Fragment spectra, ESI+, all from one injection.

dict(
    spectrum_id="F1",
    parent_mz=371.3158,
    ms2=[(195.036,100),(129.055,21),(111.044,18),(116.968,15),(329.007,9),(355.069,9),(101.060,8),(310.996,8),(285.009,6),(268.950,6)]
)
Composition C22H43O4+; not identified further. Much of the strong signal is not assigned to this ion. Retention time: 1893 s.

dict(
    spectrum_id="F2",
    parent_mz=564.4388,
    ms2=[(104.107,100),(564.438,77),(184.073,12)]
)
C30H63NO6P+; most likely C30H62NO6P as [M+H]+. No structure assigned. Confidence 0.93. Retention time: 1928 s.
Annotated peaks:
- 104.107 = C5H14NO+
- 184.073 = C5H15NO4P+
- 564.438 = C30H63NO6P+ (precursor)

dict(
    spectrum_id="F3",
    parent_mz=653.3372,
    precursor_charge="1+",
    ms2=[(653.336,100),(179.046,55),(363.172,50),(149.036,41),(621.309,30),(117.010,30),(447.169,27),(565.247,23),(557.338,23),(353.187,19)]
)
Mass differences fit CH4O to 621.309. Formula candidates: C34H55O8P2+, score 0.22. Retention time: 1925 s.

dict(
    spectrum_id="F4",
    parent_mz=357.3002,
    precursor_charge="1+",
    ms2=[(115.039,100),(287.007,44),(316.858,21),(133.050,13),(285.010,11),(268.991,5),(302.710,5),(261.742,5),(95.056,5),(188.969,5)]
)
Tentative composition C21H41O4+. This scan alone may not settle the call. Confidence 0.84. Retention time: 1884 s.
Annotated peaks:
- 115.039 = C5H7O3+
- 133.050 = C5H9O4+

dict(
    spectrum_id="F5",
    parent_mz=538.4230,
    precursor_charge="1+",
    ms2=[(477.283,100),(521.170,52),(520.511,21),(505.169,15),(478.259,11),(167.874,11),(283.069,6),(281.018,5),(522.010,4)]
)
Composition C28H61NO6P+; not identified further. This scan alone may not settle the call. Much of the strong signal is not assigned to this ion. Retention time: 1849 s.

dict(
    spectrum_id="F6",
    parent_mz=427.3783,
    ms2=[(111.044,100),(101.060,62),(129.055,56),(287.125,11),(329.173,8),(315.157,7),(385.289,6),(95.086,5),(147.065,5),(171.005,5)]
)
C26H51O4+; most likely C26H50O4 as [M+H]+. No structure assigned. Likely class: Fatty Acyls. Confidence 0.98. Retention time: 1879 s.
Ranked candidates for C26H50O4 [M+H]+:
- bis(8-methylnonyl) hexanedioate, CC(C)CCCCCCCOC(=O)CCCCC(=O)OCCCCCCCC(C)C 0.21
- didecyl hexanedioate, CCCCCCCCCCOC(=O)CCCCC(=O)OCCCCCCCCCC 0.08
- bis(5-methyl-2-propan-2-ylhexyl) hexanedioate, CC(C)CCC(COC(=O)CCCCC(=O)OCC(CCC(C)C)C(C)C)C(C)C 0.03
- something else 0.68
Annotated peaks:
- 95.086 = C7H11+
- 101.060 = C5H9O2+
- 111.044 = C6H7O2+
- 129.055 = C6H9O3+
- 147.065 = C6H11O4+

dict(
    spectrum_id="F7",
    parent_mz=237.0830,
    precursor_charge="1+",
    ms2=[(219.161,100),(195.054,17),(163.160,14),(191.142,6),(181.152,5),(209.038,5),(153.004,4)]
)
Reads as calcium adduct ion (CaC8H21O3S+). This scan alone may not settle the call. Confidence 0.91. Retention time: 1798 s.

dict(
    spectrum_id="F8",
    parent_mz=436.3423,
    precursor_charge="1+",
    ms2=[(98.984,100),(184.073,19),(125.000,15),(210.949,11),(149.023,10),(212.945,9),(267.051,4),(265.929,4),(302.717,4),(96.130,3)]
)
Tentative composition C26H46NO4+. This scan alone may not settle the call. Much of the strong signal is not assigned to this ion. Retention time: 1789 s.

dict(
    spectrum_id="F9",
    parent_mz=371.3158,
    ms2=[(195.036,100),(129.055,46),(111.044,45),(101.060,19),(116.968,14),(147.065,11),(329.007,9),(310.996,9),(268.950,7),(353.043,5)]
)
Composition C22H43O4+; not identified further. Confidence 0.98. Retention time: 1828 s.
Annotated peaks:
- 101.060 = C5H9O2+
- 111.044 = C6H7O2+
- 129.055 = C6H9O3+
- 147.065 = C6H11O4+

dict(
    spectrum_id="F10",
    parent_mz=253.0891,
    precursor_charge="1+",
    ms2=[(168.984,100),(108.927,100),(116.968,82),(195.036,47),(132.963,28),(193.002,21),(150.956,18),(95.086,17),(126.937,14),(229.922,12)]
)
Low-mass fragments fit 95.086 C7H11+. Retention time: 1887 s.

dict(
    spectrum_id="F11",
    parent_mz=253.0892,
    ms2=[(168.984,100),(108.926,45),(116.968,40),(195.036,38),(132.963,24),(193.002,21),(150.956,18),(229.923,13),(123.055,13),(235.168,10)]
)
Low-mass fragments fit 123.055 C6H7N2O+. Retention time: 1819 s.

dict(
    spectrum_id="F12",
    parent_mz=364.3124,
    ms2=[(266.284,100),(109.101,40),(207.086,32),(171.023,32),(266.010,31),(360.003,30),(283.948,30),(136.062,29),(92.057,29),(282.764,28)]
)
Low-mass fragments fit 136.062 C5H6N5+, 109.101 C8H13+. Commonly read as 136.062 (protonated adenine), though other structures fit. Retention time: 1855 s.

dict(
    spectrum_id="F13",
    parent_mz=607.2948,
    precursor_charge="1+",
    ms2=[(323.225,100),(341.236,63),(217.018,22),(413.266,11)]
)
Formula candidates: C32H49O7P2+, score 0.19. Retention time: 1800 s.

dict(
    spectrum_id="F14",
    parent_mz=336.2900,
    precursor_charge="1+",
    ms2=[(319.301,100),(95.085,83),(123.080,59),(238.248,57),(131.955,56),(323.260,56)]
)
Composition C21H38NO2+; not identified further. Retention time: 1878 s.

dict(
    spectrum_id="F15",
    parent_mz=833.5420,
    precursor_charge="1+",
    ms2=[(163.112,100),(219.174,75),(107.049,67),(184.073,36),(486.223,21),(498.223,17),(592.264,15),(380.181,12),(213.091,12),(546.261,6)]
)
Low-mass fragments fit 163.112 C11H15O+, 107.049 C7H7O+. Retention time: 1869 s.

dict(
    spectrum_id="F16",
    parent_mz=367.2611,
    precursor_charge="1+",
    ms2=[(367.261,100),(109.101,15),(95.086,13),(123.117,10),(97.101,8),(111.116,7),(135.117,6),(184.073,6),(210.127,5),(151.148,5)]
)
Low-mass fragments fit 151.148 C11H19+, 135.117 C10H15+, 123.117 C9H15+, 111.116 C8H15+, 109.101 C8H13+, 97.101 C7H13+, 95.086 C7H11+. Retention time: 1852 s.

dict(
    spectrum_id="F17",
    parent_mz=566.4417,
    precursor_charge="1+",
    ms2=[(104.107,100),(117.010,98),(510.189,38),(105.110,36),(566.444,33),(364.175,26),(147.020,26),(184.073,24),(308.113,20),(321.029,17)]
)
Low-mass fragments fit 104.107 C5H14NO+. Commonly read as 104.107 (choline), though other structures fit. Retention time: 1921 s.

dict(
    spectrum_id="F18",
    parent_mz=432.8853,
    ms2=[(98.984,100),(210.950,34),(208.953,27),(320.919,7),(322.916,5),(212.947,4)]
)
Likely inorganic or metal-containing ion. Confidence 0.80. Retention time: 1824 s.

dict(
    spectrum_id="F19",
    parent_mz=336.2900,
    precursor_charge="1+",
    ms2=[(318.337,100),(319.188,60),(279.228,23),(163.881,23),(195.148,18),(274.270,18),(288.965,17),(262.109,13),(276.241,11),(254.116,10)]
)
Tentative composition C21H38NO2+. Retention time: 1811 s.

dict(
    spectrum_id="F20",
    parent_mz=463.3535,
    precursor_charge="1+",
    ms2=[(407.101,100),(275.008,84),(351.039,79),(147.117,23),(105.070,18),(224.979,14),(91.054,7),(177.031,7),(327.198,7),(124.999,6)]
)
Tentative composition C27H47N2O4+. This scan alone may not settle the call. Much of the strong signal is not assigned to this ion. Retention time: 1897 s.

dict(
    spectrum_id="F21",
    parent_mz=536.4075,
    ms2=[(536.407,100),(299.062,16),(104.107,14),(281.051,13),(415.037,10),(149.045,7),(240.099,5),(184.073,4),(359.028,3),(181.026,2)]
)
Low-mass fragments fit 149.045 C5H9O5+, 104.107 C5H14NO+. Commonly read as 104.107 (choline), though other structures fit. Retention time: 1877 s.

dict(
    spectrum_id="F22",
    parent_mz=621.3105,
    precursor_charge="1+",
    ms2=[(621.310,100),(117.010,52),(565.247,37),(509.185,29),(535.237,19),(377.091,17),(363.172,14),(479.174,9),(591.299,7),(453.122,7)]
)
Mass differences fit CH2O to 591.299, C4H8 to 565.247. Formula candidates: C33H51O7P2+, score 0.28. Retention time: 1909 s.

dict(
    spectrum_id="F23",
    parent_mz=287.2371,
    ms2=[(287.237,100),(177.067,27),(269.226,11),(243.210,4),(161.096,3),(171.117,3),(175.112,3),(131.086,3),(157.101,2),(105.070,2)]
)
Composition C20H31O+; not identified further. Possibly formed in the source. Confidence 1.00. Retention time: 1767 s.
Annotated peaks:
- 105.070 = C8H9+
- 131.086 = C10H11+
- 157.101 = C12H13+
- 161.096 = C11H13O+
- 171.117 = C13H15+
- 175.112 = C12H15O+
- 243.210 = C18H27+ (loss of C2H4O)
- 269.226 = C20H29+ (loss of H2O)
- 287.237 = C20H31O+ (precursor)

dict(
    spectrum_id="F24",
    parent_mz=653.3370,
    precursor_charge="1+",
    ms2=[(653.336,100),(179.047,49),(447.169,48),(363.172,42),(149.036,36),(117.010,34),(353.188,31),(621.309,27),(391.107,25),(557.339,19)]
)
Mass differences fit CH4O to 621.309. Formula candidates: C34H55O8P2+, score 0.20. Retention time: 1858 s.

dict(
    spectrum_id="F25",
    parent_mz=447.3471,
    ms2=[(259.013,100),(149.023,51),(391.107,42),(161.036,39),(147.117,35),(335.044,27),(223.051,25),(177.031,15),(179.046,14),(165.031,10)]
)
Tentative composition C28H47O4+. This scan alone may not settle the call. Retention time: 1823 s.

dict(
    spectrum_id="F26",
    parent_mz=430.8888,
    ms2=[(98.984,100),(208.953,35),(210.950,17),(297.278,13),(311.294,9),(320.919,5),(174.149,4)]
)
Likely inorganic or metal-containing ion. Confidence 0.80. Retention time: 1805 s.

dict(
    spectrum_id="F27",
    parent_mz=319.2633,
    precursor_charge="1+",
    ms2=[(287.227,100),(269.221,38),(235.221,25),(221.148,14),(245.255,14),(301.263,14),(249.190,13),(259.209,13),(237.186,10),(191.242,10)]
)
Composition C21H35O2+; not identified further. This scan alone may not settle the call. Much of the strong signal is not assigned to this ion. Retention time: 1828 s.

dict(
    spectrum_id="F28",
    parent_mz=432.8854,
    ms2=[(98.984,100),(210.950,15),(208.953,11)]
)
Likely inorganic or metal-containing ion. Confidence 0.80. Retention time: 1762 s.

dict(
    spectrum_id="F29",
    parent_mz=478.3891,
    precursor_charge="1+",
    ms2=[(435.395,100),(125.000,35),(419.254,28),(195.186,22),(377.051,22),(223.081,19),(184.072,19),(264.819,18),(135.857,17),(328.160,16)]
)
Tentative composition C29H52NO4+. This scan alone may not settle the call. Retention time: 1799 s.

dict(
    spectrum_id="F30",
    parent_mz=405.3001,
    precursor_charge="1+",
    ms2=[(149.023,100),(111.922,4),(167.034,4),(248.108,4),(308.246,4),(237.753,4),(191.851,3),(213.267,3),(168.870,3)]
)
Tentative composition C25H41O4+. Likely class: Benzene and substituted derivatives. Confidence 0.65. Retention time: 1862 s.
Ranked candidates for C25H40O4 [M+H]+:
- 2-(2,14-dimethylpentadecan-4-yloxycarbonyl)benzoic acid, CC(C)CCCCCCCCCC(CC(C)C)OC(=O)c1ccccc1C(=O)O 0.11
- 2-(2-methylhexadecan-4-yloxycarbonyl)benzoic acid, CCCCCCCCCCCCC(CC(C)C)OC(=O)c1ccccc1C(=O)O 0.05
- 2-(5-ethyl-13-methyltetradecan-7-yl)oxycarbonylbenzoic acid, CCCCC(CC)CC(CCCCCC(C)C)OC(=O)c1ccccc1C(=O)O 0.05
- 2-(3,14-dimethylpentadecan-4-yloxycarbonyl)benzoic acid, CCC(C)C(CCCCCCCCCC(C)C)OC(=O)c1ccccc1C(=O)O 0.05
- 2-(2-methylhexadecan-8-yloxycarbonyl)benzoic acid, CCCCCCCCC(CCCCCC(C)C)OC(=O)c1ccccc1C(=O)O 0.05
- something else 0.69
Annotated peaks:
- 149.023 = C8H5O3+
- 167.034 = C8H7O4+

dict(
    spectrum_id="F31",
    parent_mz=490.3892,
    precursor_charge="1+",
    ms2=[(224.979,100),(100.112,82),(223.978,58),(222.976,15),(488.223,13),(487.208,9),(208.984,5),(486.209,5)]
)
Tentative composition C30H52NO4+. This scan alone may not settle the call. Much of the strong signal is not assigned to this ion. Retention time: 1788 s.

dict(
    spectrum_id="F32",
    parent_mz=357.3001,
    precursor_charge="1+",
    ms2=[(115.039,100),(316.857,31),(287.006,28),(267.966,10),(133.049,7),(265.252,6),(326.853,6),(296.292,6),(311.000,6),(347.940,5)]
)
Tentative composition C21H41O4+. Confidence 0.62. Retention time: 1820 s.
Annotated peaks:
- 115.039 = C5H7O3+
- 133.049 = C5H9O4+
- 265.252 = C18H33O+ (loss of C3H8O3)

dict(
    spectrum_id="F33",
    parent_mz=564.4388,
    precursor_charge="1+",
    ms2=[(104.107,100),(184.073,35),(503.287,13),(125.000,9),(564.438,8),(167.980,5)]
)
Probably LPC O-22:1, C30H62NO6P, as [M+H]+. Confidence 0.80. Retention time: 1863 s.
Annotated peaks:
- 104.107 = C5H14NO+
- 125.000 = C2H6O4P+
- 184.073 = C5H15NO4P+
- 564.438 = C30H63NO6P+ (precursor)

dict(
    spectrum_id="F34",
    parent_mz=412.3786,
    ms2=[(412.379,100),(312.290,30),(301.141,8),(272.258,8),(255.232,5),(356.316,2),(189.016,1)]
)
C25H50NO3+; most likely C25H49NO3 as [M+H]+. No structure assigned. Confidence 0.84. Retention time: 1894 s.
Ranked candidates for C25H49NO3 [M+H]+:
- CCCCCCCCCCCCCC(=O)OCCN1C(C)(C)CC(O)CC1(C)C (in silico) 0.19
- something else 0.81
Annotated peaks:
- 255.232 = C16H31O2+
- 272.258 = C16H34NO2+
- 312.290 = C19H38NO2+
- 356.316 = C21H42NO3+ (loss of C4H8)
- 412.379 = C25H50NO3+ (precursor)

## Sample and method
Source: Homo sapiens
Instrument: LTQ Orbitrap Velos
Preparation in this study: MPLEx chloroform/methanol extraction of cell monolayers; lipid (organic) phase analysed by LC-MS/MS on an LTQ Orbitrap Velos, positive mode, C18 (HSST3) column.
Sample: method: lipidomics LC-MS/MS, positive mode, C18 column, LTQ Orbitrap Velos; time: 36 h; treatment: mock infection; material: cultured lung cells, lipid extract; extract: MPLEx chloroform/methanol, organic phase (lipids); strain: Calu-3
Data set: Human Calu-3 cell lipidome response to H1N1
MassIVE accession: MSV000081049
